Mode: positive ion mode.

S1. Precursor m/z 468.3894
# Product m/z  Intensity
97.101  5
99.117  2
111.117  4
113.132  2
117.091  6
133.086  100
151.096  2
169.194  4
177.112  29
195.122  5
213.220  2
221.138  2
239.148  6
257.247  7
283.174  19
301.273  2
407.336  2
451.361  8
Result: [M+NH4]+ of C24H50O7; a weak lead is Hexaethylene glycol monododecyl ether, CCCCCCCCCCCCOCCOCCOCCOCCOCCOCCO or something close to it. Likely class: Organooxygen compounds. Confidence 0.52. Retention time: 20.1 min.
Candidates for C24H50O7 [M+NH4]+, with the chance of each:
  0.34 Hexaethylene glycol monododecyl ether, CCCCCCCCCCCCOCCOCCOCCOCCOCCOCCO
  0.66 not listed

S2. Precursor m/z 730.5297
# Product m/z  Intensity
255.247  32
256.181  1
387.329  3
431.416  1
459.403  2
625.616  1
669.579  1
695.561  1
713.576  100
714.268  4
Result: Composition C36H76NO13+; not identified further. This scan alone may not settle the call. Some main peaks are unassigned, so the spectrum may be mixed. Retention time: 20.3 min.

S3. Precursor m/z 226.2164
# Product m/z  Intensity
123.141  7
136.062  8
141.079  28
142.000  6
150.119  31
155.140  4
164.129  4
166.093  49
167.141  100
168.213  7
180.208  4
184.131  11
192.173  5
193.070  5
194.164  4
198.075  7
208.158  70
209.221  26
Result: Ion formula probably C14H28NO+. Some main peaks are unassigned, so the spectrum may be mixed. Retention time: 20.3 min.

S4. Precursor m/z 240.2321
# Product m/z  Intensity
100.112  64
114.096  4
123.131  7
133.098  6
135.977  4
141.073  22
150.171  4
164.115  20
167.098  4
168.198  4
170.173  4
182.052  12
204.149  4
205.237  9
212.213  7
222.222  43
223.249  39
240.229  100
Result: Precursor loses H2O to 222.222. By mass alone: 100.112 C6H14N+. Retention time: 20.5 min.

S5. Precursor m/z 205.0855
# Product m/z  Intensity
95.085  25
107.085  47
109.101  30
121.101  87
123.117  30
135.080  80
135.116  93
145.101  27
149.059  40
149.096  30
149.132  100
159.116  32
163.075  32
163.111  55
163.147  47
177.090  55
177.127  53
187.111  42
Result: Precursor loses CO to 177.090, C2H2O to 163.075. Main product ions: 177.090 C11H13O2+, 163.075 C10H11O2+, 149.059 C9H9O2+, 135.080 C9H11O+, 121.101 C9H13+, 107.085 C8H11+. Composition C12H13O3+; not identified further. Retention time: 20.5 min.

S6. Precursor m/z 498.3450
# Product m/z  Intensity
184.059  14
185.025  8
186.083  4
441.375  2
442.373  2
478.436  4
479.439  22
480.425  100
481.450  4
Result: Ion formula probably C24H51NO7P+. The selected precursor is its M+2 isotope peak. Retention time: 20.7 min.

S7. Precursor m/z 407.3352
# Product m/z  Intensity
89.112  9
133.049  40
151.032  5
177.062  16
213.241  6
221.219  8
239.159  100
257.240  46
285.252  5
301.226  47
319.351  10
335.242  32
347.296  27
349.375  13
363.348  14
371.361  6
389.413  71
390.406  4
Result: Ion formula probably C22H47O6+. This scan alone may not settle the call. Some main peaks are unassigned, so the spectrum may be mixed. Retention time: 20.7 min.

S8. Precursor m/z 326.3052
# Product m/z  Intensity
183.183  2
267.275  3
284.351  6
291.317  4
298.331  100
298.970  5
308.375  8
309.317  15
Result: Composition C20H40NO2+; not identified further. Some main peaks are unassigned, so the spectrum may be mixed. Retention time: 20.8 min.

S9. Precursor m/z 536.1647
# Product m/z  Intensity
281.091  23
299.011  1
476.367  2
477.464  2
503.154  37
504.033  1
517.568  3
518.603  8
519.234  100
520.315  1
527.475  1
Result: Reads as siloxane background ion. This scan alone may not settle the call. Confidence 0.93. Retention time: 20.9 min.

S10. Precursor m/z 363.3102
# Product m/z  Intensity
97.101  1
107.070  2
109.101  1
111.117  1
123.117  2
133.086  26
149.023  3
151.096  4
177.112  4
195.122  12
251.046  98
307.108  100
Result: Ion formula probably C20H43O5+. Some main peaks are unassigned, so the spectrum may be mixed. Retention time: 21.0 min.

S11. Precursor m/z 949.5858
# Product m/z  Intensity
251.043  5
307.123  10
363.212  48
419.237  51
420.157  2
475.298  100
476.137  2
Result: Ion formula probably C56H87O8P2+. This scan alone may not settle the call. Confidence 0.74. Retention time: 21.1 min.

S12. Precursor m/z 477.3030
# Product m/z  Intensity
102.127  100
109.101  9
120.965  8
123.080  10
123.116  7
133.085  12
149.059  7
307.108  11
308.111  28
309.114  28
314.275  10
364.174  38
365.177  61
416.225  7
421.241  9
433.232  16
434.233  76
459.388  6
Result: By mass alone: 123.116 C9H15+, 109.101 C8H13+, 102.127 C6H16N+. Retention time: 21.1 min.

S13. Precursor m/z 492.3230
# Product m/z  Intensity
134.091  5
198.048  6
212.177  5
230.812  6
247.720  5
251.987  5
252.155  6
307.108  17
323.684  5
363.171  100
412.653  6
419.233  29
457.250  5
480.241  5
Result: Ion formula probably C28H47NO4P+. Another ion of the same compound would help confirm this. Confidence 0.67. Retention time: 21.2 min.

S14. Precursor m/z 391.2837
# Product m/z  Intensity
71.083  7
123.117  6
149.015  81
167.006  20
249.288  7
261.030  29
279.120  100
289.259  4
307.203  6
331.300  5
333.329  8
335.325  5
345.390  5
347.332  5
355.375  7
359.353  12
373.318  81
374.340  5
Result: Ion formula probably C24H39O4+. This scan alone may not settle the call. Some main peaks are unassigned, so the spectrum may be mixed. Retention time: 21.4 min.

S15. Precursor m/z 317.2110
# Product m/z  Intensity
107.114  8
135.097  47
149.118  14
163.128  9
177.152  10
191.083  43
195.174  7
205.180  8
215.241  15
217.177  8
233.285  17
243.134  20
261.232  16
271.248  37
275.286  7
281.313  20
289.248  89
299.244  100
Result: Composition C20H29O3+; not identified further. This scan alone may not settle the call. Retention time: 21.4 min.

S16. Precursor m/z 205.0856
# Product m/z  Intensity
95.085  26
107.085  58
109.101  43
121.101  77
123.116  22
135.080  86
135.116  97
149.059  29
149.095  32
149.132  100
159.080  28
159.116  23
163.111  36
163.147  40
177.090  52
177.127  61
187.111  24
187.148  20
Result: Precursor loses CO to 177.090, CH2O2 to 159.080. Composition C12H13O3+; not identified further. Retention time: 21.6 min.

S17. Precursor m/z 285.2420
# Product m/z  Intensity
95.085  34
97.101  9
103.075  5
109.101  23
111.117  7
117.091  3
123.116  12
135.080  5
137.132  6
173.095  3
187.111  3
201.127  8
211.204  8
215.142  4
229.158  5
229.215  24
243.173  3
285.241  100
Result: Peaks explained: 229.215 C14H29O2+, 123.116 C9H15+, 109.101 C8H13+, 95.085 C7H11+. A weak lead: MG 14:0, C17H34O4, [M+H-H2O]+. Confidence 0.58. Retention time: 21.7 min.

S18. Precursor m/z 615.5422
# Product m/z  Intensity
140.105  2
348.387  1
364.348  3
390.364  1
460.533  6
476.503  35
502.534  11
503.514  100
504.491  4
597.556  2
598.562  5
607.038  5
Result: Ranked ion formulas (unconfirmed): C39H71N2O3+ (score 0.09, explains 60%). Retention time: 21.8 min.

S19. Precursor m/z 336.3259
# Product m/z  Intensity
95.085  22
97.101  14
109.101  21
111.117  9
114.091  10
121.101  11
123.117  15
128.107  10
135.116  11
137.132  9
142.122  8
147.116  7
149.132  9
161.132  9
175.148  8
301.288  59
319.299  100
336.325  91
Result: Precursor loses NH3 to 319.299, H2O + NH3 to 301.288. Fragment formulas: 319.299 C22H39O+, 301.288 C22H37+, 95.085 C7H11+. Composition C22H42NO+; not identified further. Confidence 0.99. Retention time: 22.0 min.

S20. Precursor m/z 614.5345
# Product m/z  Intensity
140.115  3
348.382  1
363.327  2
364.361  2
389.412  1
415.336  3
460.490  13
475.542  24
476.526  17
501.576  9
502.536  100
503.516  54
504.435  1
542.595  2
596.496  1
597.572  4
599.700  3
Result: Ion formula probably C36H72NO6+. This scan alone may not settle the call. Confidence 0.69. Retention time: 22.2 min.

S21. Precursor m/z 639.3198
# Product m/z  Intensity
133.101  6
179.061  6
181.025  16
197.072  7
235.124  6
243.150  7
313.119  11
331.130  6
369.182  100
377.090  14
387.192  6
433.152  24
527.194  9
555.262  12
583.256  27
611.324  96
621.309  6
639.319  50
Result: Precursor loses CO to 611.324, C4H8 to 583.256. By mass alone: 133.101 C10H13+. Retention time: 22.2 min.

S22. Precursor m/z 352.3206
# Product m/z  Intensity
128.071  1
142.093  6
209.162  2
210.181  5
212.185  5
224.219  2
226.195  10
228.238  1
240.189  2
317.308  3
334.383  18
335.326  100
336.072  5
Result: Composition C22H42NO2+; not identified further. This scan alone may not settle the call. Some main peaks are unassigned, so the spectrum may be mixed. Retention time: 22.3 min.

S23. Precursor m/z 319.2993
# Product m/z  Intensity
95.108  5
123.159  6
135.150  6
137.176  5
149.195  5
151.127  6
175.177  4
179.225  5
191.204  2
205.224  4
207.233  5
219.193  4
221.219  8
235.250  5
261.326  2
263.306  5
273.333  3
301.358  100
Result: Composition C22H39O+; not identified further. This scan alone may not settle the call. Some main peaks are unassigned, so the spectrum may be mixed. Retention time: 22.3 min.

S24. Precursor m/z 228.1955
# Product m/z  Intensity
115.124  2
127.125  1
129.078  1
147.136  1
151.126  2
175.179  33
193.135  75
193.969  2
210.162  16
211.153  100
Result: Composition C13H26NO2+; not identified further. Some main peaks are unassigned, so the spectrum may be mixed. Retention time: 22.4 min.

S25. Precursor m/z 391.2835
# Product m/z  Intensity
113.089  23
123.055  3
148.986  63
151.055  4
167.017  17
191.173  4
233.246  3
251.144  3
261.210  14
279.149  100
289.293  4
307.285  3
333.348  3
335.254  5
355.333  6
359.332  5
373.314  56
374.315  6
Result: Ion formula probably C24H39O4+. This scan alone may not settle the call. Some main peaks are unassigned, so the spectrum may be mixed. Retention time: 22.5 min.

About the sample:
Sample origin: Homo sapiens
Acquired on: LTQ Orbitrap Velos
Study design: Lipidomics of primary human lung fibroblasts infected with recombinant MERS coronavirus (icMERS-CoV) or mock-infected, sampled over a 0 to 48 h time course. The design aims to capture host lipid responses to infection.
Material: primary lung fibroblasts
Treatment: mock infection (control)
Method: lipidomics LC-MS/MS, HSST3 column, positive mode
Time: 12 h
Dataset: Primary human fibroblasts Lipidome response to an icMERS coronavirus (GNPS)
